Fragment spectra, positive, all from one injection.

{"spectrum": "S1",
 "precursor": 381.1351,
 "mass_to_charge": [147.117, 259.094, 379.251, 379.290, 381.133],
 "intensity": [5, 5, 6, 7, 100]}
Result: Ion formula probably C20H22NaO6+. A better scan would help confirm this. RT = 5.8 min

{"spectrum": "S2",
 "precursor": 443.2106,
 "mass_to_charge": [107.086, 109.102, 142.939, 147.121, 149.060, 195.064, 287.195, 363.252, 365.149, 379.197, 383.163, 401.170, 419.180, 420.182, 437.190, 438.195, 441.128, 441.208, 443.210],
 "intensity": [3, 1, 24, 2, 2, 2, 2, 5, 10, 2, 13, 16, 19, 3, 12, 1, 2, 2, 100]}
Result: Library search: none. No confident formula. Neutral losses: SO3 to 363.252. By mass alone: 109.102 C8H13+. RT = 6.6 min

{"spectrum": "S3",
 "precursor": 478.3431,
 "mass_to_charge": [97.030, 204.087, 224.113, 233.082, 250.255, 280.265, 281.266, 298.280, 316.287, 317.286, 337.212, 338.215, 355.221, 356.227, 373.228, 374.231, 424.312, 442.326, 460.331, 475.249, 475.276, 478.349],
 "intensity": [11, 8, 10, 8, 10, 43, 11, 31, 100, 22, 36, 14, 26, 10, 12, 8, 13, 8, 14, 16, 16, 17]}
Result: Ion formula probably C24H48NO8+. A better scan would help confirm this. (p = 0.59). RT = 5.3 min.
Assigned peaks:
- 97.030 = C5H5O2+
- 204.087 = C8H14NO5+
- 224.113 = C8H18NO6+
- 233.082 = C13H13O4+
- 250.255 = C17H32N+
- 280.265 = C18H34NO+
- 316.287 = C18H38NO3+
- 317.286 = C22H37O+
- 356.227 = C15H34NO8+
- 460.331 = C24H46NO7+

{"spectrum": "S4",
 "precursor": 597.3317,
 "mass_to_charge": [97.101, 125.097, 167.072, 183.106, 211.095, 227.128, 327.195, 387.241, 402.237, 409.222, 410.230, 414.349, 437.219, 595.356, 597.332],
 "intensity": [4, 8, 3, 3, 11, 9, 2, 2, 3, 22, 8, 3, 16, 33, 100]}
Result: Ion formula probably C29H50NaO11+. A better scan would help confirm this. (p = 0.84). RT = 5.7 min.
Assigned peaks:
- 97.101 = C7H13+
- 125.097 = C8H13O+
- 167.072 = C9H11O3+
- 387.241 = C20H35O7+
- 437.219 = C21H34NaO8+
- 597.332 = precursor

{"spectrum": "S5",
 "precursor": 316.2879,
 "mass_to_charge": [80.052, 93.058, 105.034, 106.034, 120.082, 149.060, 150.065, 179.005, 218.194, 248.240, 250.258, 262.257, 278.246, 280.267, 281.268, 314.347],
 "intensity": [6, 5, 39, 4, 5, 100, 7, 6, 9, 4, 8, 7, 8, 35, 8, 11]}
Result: Ion formula probably C18H38NO3+. A better scan would help confirm this. RT = 5.4 min

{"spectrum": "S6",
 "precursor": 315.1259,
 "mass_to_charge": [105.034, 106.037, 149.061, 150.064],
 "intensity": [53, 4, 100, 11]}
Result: Likely Diethylene glycol dibenzoate, O=C(OCCOCCOC(=O)c1ccccc1)c1ccccc1 or a close isomer (C18H18O5, [M+H]+). (p = 0.89). RT = 6.0 min.
Chance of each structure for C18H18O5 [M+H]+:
- Diethylene glycol dibenzoate, O=C(OCCOCCOC(=O)c1ccccc1)c1ccccc1, p=0.45
- other, p=0.55
Assigned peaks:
- 105.034 = C7H5O+
- 149.061 = C9H9O2+

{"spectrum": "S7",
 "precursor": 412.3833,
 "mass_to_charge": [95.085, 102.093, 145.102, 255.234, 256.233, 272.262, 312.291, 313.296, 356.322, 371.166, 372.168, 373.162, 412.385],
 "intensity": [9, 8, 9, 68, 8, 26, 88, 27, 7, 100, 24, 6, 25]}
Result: C25H50NO3+; most likely C25H49NO3 as [M+H]+. No structure assigned. Likely class: Fatty Acyls. (p = 0.80). RT = 6.6 min.
Chance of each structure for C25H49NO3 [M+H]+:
- CCCCCCCCCCCCCC(=O)OCCN1C(C)(C)CC(O)CC1(C)C (in silico), p=0.20
- other, p=0.80
Assigned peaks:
- 95.085 = C7H11+
- 102.093 = C5H12NO+
- 145.102 = C11H13+
- 255.234 = C16H31O2+
- 272.262 = C16H34NO2+
- 312.291 = C19H38NO2+

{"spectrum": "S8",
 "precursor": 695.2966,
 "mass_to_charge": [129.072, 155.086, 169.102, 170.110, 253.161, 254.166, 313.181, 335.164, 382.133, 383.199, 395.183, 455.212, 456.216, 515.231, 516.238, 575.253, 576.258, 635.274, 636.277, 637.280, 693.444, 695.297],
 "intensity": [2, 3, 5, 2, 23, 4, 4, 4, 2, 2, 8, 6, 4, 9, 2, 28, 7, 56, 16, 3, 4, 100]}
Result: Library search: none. Tentative formulas, best first: C34H47O15+ 0.15. Neutral losses: C2H4O2 to 635.274, C6H12O6 to 515.231. RT = 5.4 min

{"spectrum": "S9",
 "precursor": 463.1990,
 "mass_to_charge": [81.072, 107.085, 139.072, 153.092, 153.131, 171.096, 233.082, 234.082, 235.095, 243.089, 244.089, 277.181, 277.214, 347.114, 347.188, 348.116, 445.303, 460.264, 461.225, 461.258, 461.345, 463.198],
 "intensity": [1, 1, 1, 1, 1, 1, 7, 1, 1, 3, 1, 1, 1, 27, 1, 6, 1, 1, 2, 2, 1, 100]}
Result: C22H32NaO9+; most likely C22H32O9 as [M+Na]+. No structure assigned. A better scan would help confirm this. (p = 0.73). RT = 5.3 min.
Assigned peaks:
- 139.072 = C6H12NaO2+
- 153.092 = C9H13O2+
- 233.082 = C13H13O4+
- 243.089 = C11H15O6+
- 347.114 = C16H20NaO7+
- 347.188 = C20H27O5+
- 463.198 = precursor

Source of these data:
Source: Homo sapiens
MS platform: maXis
Preparation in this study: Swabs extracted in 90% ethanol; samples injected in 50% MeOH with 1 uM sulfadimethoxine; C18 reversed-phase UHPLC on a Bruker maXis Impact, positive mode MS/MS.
Sample: material: rectal swab; treatment: before probiotic supplement; method: C18 RP-UHPLC, positive, Bruker maXis Impact; clinical group: pregnant
Project: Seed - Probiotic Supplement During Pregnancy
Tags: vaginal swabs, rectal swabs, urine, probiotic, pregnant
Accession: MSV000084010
